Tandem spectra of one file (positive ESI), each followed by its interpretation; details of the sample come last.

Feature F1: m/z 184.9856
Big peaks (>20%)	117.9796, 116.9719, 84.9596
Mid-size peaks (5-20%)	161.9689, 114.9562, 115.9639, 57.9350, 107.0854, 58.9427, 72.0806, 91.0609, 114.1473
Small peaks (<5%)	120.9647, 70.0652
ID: Likely inorganic or metal-containing ion. RT 272 s.

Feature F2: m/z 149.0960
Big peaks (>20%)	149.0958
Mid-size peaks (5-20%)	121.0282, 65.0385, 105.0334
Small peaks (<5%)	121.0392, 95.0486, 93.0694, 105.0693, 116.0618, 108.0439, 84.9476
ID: Composition C10H13O+; not identified further. RT 308 s.
Chance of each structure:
4-butoxyphenol, CCCCOc1ccc(O)cc1 as [M+H-H2O]+, p=12%
Cuminaldehyde, CC(C)c1ccc(C=O)cc1 as [M+H]+, p=4%
none of these, p=84%
Peak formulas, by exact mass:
m/z 149.0958 precursor
m/z 116.0618 C9H8+•
m/z 105.0693 C8H9+ loss of C2H4O
m/z 105.0334 C7H5O+ loss of C3H8
m/z 95.0486 C6H7O+ loss of C4H6
m/z 93.0694 C7H9+ loss of C3H4O
m/z 65.0385 C5H5+ loss of C5H8O

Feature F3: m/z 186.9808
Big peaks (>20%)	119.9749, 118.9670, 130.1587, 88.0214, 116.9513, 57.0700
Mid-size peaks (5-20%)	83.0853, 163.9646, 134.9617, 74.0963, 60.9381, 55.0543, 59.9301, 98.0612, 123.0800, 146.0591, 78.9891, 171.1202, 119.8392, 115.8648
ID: Likely inorganic or metal-containing ion. RT 347 s.

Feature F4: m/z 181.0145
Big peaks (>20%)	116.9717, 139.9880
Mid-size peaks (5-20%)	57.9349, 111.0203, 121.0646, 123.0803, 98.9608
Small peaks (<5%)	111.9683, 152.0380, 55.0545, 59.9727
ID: Likely inorganic or metal-containing ion. RT 291 s.

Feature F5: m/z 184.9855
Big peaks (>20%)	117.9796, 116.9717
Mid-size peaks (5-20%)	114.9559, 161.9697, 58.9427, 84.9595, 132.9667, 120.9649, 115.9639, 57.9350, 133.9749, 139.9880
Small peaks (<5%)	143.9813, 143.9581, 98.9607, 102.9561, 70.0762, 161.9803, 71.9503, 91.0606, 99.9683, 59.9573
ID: Likely inorganic or metal-containing ion. RT 334 s.

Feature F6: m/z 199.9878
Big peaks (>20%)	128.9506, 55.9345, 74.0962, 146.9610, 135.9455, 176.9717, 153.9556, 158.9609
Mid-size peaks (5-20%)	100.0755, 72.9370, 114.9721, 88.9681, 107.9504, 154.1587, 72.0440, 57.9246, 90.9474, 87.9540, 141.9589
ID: Likely inorganic or metal-containing ion. RT 354 s.

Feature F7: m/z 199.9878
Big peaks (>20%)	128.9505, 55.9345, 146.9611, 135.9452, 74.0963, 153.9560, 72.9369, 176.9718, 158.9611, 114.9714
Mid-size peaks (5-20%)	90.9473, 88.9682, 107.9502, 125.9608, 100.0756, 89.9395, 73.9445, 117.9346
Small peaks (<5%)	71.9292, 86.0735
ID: Likely inorganic or metal-containing ion. RT 318 s.

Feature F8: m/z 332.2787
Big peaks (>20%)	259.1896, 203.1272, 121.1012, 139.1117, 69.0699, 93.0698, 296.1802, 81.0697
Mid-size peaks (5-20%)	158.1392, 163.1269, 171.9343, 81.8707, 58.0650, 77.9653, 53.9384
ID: [M+NH4]+ of C18H34O4, probably Dibutyl sebacate, CCCCOC(=O)CCCCCCCCC(=O)OCCCC. Class: Fatty Acyls. RT 292 s.
Chance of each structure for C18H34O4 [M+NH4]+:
Dibutyl sebacate, CCCCOC(=O)CCCCCCCCC(=O)OCCCC, p=89%
none of these, p=11%
Peak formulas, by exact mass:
m/z 259.1896 C14H27O4+ loss of C4H11N
m/z 203.1272 C10H19O4+ loss of C8H19N
m/z 139.1117 C9H15O+ loss of C9H23NO3
m/z 121.1012 C9H13+
m/z 93.0698 C7H9+
m/z 81.0697 C6H9+
m/z 69.0699 C5H9+

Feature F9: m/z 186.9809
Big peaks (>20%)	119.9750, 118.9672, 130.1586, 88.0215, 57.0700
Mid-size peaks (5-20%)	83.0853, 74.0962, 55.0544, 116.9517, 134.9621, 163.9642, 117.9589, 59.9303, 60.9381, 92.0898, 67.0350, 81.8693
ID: Likely inorganic or metal-containing ion. RT 320 s.

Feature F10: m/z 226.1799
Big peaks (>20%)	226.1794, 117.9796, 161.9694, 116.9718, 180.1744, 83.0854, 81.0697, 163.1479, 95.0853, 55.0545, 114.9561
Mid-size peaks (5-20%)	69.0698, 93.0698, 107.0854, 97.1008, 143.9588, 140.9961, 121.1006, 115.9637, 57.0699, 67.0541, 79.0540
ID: Ion formula probably C13H24NO2+. RT 329 s.
Chance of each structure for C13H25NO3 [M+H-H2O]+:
13-amino-13-oxotridecanoic acid, NC(=O)CCCCCCCCCCCC(=O)O (in silico), p=11%
none of these, p=89%
Peak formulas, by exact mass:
m/z 226.1794 precursor
m/z 180.1744 C12H22N+ loss of CH2O2
m/z 163.1479 C12H19+ loss of CH5NO2
m/z 121.1006 C9H13+ loss of C4H11NO2
m/z 107.0854 C8H11+ loss of C5H13NO2
m/z 97.1008 C7H13+ loss of C6H11NO2
m/z 95.0853 C7H11+ loss of C6H13NO2
m/z 93.0698 C7H9+ loss of C6H15NO2
m/z 83.0854 C6H11+ loss of C7H13NO2
m/z 81.0697 C6H9+ loss of C7H15NO2
m/z 79.0540 C6H7+ loss of C7H17NO2
m/z 69.0698 C5H9+ loss of C8H15NO2
m/z 67.0541 C5H7+ loss of C8H17NO2
m/z 57.0699 C4H9+ loss of C9H15NO2
m/z 55.0545 C4H7+ loss of C9H17NO2

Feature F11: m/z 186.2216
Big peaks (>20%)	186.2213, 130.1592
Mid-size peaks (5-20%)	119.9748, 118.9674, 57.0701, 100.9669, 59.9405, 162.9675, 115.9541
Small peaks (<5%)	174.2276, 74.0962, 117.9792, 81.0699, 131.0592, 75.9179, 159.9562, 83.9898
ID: Composition C12H28N+; not identified further. RT 287 s.

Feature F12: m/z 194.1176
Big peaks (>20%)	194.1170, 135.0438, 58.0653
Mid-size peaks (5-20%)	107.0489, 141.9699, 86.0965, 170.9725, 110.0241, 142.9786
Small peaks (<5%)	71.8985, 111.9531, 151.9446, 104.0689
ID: Tentatively (4-carboxyphenyl)methyl-trimethylazanium, C[N+](C)(C)Cc1ccc(C(=O)O)cc1 (C11H16NO2, [M]+). RT 275 s.
Chance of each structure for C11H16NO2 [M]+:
(4-carboxyphenyl)methyl-trimethylazanium, C[N+](C)(C)Cc1ccc(C(=O)O)cc1, p=55%
(3-carboxyphenyl)methyl-trimethylazanium, C[N+](C)(C)Cc1cccc(C(=O)O)c1, p=6%
none of these, p=39%
Peak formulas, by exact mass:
m/z 194.1170 precursor
m/z 135.0438 C8H7O2+ loss of C3H9N
m/z 110.0241 C5H4NO2+ loss of C6H12
m/z 107.0489 C7H7O+ loss of C4H9NO
m/z 86.0965 C5H12N+ loss of C6H4O2
m/z 58.0653 C3H8N+ loss of C8H8O2

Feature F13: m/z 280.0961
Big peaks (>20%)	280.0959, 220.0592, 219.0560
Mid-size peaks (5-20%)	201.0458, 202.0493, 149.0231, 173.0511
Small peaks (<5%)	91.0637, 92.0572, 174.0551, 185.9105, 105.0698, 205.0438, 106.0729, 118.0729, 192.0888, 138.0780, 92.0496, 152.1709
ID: Probably not a sample metabolite as such: calcium adduct ion, CaC11H18N3O3+. RT 360 s.

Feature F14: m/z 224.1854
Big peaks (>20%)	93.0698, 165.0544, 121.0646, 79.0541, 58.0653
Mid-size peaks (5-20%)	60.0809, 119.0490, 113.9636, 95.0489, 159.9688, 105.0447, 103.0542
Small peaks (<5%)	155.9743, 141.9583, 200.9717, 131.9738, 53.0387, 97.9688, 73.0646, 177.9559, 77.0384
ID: Ion formula probably C10H26NO4+. RT 278 s.
Peak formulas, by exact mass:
m/z 95.0489 C6H7O+ loss of C4H19NO3
m/z 93.0698 C7H9+ loss of C3H17NO4
m/z 79.0541 C6H7+ loss of C4H19NO4

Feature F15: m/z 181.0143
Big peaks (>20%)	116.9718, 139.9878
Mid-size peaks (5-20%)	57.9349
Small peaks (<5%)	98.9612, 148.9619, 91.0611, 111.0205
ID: Likely inorganic or metal-containing ion. RT 335 s.

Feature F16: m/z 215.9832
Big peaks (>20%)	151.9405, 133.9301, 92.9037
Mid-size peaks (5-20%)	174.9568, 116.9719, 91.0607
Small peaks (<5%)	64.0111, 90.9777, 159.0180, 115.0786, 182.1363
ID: Likely inorganic or metal-containing ion. RT 341 s.

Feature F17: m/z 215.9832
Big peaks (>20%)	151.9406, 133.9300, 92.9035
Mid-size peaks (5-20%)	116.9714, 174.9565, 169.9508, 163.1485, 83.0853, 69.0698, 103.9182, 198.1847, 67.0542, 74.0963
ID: Likely inorganic or metal-containing ion. RT 316 s.

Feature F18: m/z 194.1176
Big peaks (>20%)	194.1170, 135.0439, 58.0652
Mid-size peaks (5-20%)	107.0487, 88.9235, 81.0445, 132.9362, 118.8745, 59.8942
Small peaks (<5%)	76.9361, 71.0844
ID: Tentatively (4-carboxyphenyl)methyl-trimethylazanium, C[N+](C)(C)Cc1ccc(C(=O)O)cc1 (C11H16NO2, [M]+). RT 352 s.
Chance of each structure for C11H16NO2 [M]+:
(4-carboxyphenyl)methyl-trimethylazanium, C[N+](C)(C)Cc1ccc(C(=O)O)cc1, p=56%
(3-carboxyphenyl)methyl-trimethylazanium, C[N+](C)(C)Cc1cccc(C(=O)O)c1, p=6%
none of these, p=38%
Peak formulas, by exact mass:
m/z 194.1170 precursor
m/z 135.0439 C8H7O2+ loss of C3H9N
m/z 107.0487 C7H7O+ loss of C4H9NO
m/z 58.0652 C3H8N+ loss of C8H8O2

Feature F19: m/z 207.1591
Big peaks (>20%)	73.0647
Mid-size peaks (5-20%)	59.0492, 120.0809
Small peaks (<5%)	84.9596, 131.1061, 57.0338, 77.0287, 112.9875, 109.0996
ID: Tentative formulas, best first: C10H23O4+ (score 0.77, explains 64%). If right, neutral C10H22O4, [M+H]+. Under C10H23O4+: fragment formulas: 73.0647 C4H9O+, 59.0492 C3H7O+. RT 279 s.

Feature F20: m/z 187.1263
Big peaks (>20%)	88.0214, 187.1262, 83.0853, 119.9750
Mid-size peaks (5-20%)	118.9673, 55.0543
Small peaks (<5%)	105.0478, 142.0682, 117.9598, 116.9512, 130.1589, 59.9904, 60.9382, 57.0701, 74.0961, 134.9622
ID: [M+H]+ of C9H18N2S, probably 3-cyclohexyl-1,1-dimethylthiourea, CN(C)C(=S)NC1CCCCC1. Class: Thioureas. RT 334 s.
Chance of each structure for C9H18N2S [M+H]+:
3-cyclohexyl-1,1-dimethylthiourea, CN(C)C(=S)NC1CCCCC1, p=74%
none of these, p=26%
Peak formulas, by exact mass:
m/z 187.1262 precursor
m/z 142.0682 C7H12NS+ loss of C2H7N
m/z 105.0478 C3H9N2S+ loss of C6H10
m/z 88.0214 C3H6NS+ loss of C6H13N
m/z 83.0853 C6H11+ loss of C3H8N2S
m/z 55.0543 C4H7+ loss of C5H12N2S

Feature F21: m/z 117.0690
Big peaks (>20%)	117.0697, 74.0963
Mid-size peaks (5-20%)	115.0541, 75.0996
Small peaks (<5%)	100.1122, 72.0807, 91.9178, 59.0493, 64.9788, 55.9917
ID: By mass alone: 115.0541 C9H7+. RT 326 s.

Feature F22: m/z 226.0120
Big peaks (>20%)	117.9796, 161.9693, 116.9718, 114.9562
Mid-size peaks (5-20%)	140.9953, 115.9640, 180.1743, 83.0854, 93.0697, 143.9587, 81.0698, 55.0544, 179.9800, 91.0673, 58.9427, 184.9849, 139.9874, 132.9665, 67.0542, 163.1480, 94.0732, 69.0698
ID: Likely inorganic or metal-containing ion. RT 331 s.

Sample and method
MS platform: Q Exactive
Sample metadata: run type: pooled QC
Project: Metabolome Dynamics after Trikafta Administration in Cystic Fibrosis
